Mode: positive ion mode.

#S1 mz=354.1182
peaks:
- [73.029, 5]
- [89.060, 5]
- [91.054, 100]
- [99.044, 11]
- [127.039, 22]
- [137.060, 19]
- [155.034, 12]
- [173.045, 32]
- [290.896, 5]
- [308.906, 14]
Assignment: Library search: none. Formula candidates: C16H20NO8+ (78% of fragment height). Under C16H20NO8+: peaks explained: 173.045 C7H9O5+, 155.034 C7H7O4+, 137.060 C8H9O2+, 127.039 C6H7O3+, 99.044 C5H7O2+, 91.054 C7H7+, 89.060 C4H9O2+, 73.029 C3H5O2+. RT = 183 s

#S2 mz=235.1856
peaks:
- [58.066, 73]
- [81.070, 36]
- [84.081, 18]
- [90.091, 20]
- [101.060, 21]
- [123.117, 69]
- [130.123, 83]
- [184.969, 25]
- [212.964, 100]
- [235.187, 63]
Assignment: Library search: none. Formula: undetermined. Fragments with one fitting formula: 130.123 C7H16NO+, 90.091 C4H12NO+, 58.066 C3H8N+. RT = 184 s

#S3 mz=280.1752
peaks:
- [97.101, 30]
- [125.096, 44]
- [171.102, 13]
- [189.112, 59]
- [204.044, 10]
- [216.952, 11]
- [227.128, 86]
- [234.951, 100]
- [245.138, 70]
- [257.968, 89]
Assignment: Ion formula C12H26NO6+; adduct and structure open. RT = 186 s.
Peak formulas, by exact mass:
- 245.138 = C12H21O5+ (H2O + NH3 lost)
- 227.128 = C12H19O4+ (2 H2O + NH3 lost)
- 189.112 = C9H17O4+ (C3H9NO2 lost)
- 171.102 = C9H15O3+
- 125.096 = C8H13O+
- 97.101 = C7H13+

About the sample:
Instrument: Q Exactive
Study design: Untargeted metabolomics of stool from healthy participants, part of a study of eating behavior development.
Method: C18 RP-UHPLC, Q Exactive, positive mode
Run type: blank
Study: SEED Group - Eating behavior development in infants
Tags: Metabolomics
